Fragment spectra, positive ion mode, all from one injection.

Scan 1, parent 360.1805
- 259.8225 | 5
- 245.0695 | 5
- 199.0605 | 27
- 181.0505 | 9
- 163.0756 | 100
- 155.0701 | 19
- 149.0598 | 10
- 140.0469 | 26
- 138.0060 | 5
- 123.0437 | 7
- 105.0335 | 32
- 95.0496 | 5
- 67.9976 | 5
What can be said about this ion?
Best ion formula, uncertain: C20H26NO5+. Confidence 0.81. RT 1.1 min.
Possible structures for C20H22O5 [M+NH4]+ (probability): Di(propylene glycol) dibenzoate, CC(COCC(C)OC(=O)c1ccccc1)OC(=O)c1ccccc1 (0.31); 2-(2-benzoyloxypropoxy)propyl benzoate, CC(COC(=O)c1ccccc1)OCC(C)OC(=O)c1ccccc1 (0.10); 3-(3-benzoyloxypropoxy)propyl benzoate, O=C(OCCCOCCCOC(=O)c1ccccc1)c1ccccc1 (0.09); 2-(1-benzoyloxypropan-2-yloxy)propyl benzoate, CC(COC(=O)c1ccccc1)OC(C)COC(=O)c1ccccc1 (0.04); none of these (0.46)
Fragment ions: 95.0496: C6H7O+; 105.0335: C7H5O+; 123.0437: C7H7O2+; 140.0469: C7H8O3+•; 149.0598: C9H9O2+; 155.0701: C8H11O3+; 163.0756: C10H11O2+; 181.0505: C9H9O4+; 199.0605: C9H11O5+

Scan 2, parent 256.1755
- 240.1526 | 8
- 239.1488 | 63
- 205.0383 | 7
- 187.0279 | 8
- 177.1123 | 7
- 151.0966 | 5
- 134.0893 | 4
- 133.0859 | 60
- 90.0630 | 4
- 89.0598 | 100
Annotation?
Likely pentaethylene glycol, OCCOCCOCCOCCOCCO (C10H22O6, [M+NH4]+). Confidence 0.90. RT 1.0 min.
Possible structures for C10H22O6 [M+NH4]+ (probability): pentaethylene glycol, OCCOCCOCCOCCOCCO (0.90); none of these (0.10)
Fragment ions: 89.0598: C4H9O2+ from *CCOCCO; 133.0859: C6H13O3+ from *CCOCCOCCO; 151.0966: C6H15O4+ from *OCCOCCOCCO; 177.1123: C8H17O4+ from *CCOCCOCCOCCO; 239.1488: C10H23O6+ (NH3 lost)

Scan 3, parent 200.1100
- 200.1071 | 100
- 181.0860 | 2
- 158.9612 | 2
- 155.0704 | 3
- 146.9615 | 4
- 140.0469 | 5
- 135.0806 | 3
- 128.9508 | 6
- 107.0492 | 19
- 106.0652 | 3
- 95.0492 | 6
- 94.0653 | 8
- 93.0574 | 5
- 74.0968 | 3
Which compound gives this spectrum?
Ion C13H14NO+, likely [M+H]+ of C13H13NO; structure open. Confidence 0.76. RT 1.1 min.
Fragment ions: 93.0574: C6H7N+•; 94.0653: C6H8N+; 95.0492: C6H7O+; 106.0652: C7H8N+ (C6H6O lost); 107.0492: C7H7O+ (C6H7N lost); 135.0806: C9H11O+ (C4H3N lost); 200.1071: C13H14NO+ precursor

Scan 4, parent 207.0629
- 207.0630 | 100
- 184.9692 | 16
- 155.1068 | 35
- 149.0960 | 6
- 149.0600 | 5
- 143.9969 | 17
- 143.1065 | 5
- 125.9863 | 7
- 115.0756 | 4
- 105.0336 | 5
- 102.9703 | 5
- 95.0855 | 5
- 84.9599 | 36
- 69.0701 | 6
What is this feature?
Composition C9H12NaO4+; not identified further. This ion alone may not settle the call. Much of the strong signal is not assigned to this ion. RT 1.1 min.

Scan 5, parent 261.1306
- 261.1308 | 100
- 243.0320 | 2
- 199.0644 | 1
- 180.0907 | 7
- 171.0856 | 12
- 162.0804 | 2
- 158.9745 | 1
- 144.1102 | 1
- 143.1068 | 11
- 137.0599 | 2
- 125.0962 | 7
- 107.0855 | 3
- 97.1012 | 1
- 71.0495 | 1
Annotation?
Composition C10H22NaO6+; not identified further. Likely class: Organooxygen compounds. This ion alone may not settle the call. Confidence 0.98. RT 1.1 min.
Fragment ions: 71.0495: C4H7O+; 97.1012: C7H13+; 107.0855: C8H11+; 125.0962: C8H13O+; 137.0599: C8H9O2+; 143.1068: C8H15O2+; 261.1308: C10H22NaO6+ precursor

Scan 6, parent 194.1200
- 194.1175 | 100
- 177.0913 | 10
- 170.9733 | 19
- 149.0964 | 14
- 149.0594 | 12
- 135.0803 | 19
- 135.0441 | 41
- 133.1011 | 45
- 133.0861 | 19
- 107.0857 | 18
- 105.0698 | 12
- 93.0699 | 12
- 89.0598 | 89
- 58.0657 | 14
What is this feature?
Ion C11H16NO2+, likely [M+H]+ of C11H15NO2; structure open. Confidence 0.82. RT 1.2 min.
Fragment ions: 58.0657: C3H8N+; 93.0699: C7H9+; 105.0698: C8H9+ (C3H7NO2 lost); 107.0857: C8H11+ (C3H5NO2 lost); 133.1011: C10H13+ (CH3NO2 lost); 135.0441: C8H7O2+ (C3H9N lost); 135.0803: C9H11O+ (C2H5NO lost); 149.0594: C9H9O2+ (C2H7N lost); 149.0964: C10H13O+ (CH3NO lost); 177.0913: C11H13O2+ (NH3 lost); 194.1175: C11H16NO2+ precursor

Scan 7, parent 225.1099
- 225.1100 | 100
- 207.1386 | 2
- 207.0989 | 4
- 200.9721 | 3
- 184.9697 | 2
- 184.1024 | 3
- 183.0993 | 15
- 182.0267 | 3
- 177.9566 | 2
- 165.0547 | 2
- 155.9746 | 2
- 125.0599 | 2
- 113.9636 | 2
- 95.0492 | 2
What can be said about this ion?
Ion C10H18NaO4+, likely [M+Na]+ of C10H18O4; structure open. This scan alone may not settle the call. Confidence 0.78. RT 1.1 min.
Fragment ions: 95.0492: C6H7O+; 125.0599: C7H9O2+; 183.0993: C8H16NaO3+ (C2H2O lost); 207.0989: C10H16NaO3+ (H2O lost); 225.1100: C10H18NaO4+ precursor

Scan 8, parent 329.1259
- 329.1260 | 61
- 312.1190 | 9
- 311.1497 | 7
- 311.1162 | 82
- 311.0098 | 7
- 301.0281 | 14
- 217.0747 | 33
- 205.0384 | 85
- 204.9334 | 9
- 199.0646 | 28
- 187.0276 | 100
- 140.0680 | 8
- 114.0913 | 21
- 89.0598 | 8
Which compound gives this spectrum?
Mass differences fit H2O to 311.1162. Fragments with one fitting formula: 89.0598 C4H9O2+. Formula: undetermined. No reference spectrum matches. RT 1.1 min.

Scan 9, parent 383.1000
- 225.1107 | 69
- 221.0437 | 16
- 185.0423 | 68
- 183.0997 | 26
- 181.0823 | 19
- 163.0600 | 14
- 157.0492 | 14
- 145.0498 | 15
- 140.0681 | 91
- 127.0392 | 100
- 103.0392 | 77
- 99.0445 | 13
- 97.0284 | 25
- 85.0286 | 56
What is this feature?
Fragments with one fitting formula: 103.0392 C4H7O3+, 99.0445 C5H7O2+, 85.0286 C4H5O2+. Formula: undetermined. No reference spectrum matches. RT 1.1 min.

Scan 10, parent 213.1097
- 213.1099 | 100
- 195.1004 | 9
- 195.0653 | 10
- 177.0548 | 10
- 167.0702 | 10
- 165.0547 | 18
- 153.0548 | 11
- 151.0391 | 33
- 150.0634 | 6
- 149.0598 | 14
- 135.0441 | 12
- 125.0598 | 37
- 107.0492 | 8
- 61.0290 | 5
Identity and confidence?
Best ion formula, uncertain: C9H18NaO4+. The call may need more than this one scan. RT 1.1 min.

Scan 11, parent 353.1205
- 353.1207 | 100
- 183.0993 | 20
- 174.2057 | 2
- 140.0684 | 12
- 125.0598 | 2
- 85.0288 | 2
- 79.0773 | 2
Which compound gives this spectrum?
Best ion formula, uncertain: C15H22NaO8+. Confidence 0.74. RT 1.1 min.
Fragment ions: 85.0288: C4H5O2+; 125.0598: C7H9O2+; 183.0993: C8H16NaO3+; 353.1207: C15H22NaO8+ precursor

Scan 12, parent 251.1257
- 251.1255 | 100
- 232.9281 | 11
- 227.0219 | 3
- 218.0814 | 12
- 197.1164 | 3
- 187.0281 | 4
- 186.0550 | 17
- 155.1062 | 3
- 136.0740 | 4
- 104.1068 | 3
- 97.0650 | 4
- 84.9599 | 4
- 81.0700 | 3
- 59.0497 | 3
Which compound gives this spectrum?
Best ion formula, uncertain: C12H20NaO4+. This ion alone may not settle the call. RT 1.1 min.

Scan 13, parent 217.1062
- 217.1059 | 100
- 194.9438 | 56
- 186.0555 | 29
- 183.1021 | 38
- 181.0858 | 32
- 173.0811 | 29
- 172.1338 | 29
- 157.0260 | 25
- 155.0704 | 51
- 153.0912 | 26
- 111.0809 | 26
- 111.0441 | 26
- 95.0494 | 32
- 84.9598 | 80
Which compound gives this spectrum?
Best ion formula, uncertain: C9H14N4NaO+. This scan alone may not settle the call. RT 1.1 min.

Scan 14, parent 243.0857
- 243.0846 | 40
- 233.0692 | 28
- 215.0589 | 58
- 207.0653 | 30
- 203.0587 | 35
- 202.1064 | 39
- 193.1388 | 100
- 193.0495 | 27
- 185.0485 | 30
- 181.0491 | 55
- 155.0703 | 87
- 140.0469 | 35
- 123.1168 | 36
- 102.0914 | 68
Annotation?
Ion C11H15O6+, likely [M+H]+ of C11H14O6; structure open. This scan alone may not settle the call. Confidence 0.86. RT 1.2 min.
Possible structures for C11H14O6 [M+H]+ (probability): 2,3-dihydroxy-1-(4-hydroxy-3,5-dimethoxyphenyl)propan-1-one, COc1cc(C(=O)C(O)CO)cc(OC)c1O (0.33); methyl 2-hydroxy-2-(4-hydroxy-3,5-dimethoxyphenyl)acetate, COC(=O)C(O)c1cc(OC)c(O)c(OC)c1 (0.03); none of these (0.64)
Fragment ions: 140.0469: C7H8O3+•; 155.0703: C8H11O3+ (C3H4O3 lost); 181.0491: C9H9O4+ (C2H6O2 lost); 193.0495: C10H9O4+ (CH6O2 lost); 207.0653: C11H11O4+ (2 H2O lost); 243.0846: C11H15O6+ precursor

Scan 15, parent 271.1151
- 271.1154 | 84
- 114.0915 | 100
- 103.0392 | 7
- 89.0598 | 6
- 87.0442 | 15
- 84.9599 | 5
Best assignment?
Best ion formula, uncertain: C11H20NaO6+. This scan alone may not settle the call. Much of the strong signal is not assigned to this ion. RT 1.1 min.

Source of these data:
Organism: Homo sapiens
Mass spectrometer: Q Exactive
Material: arm skin swab
Time: day 2
Extract: ethanol-water (9:1)
Method: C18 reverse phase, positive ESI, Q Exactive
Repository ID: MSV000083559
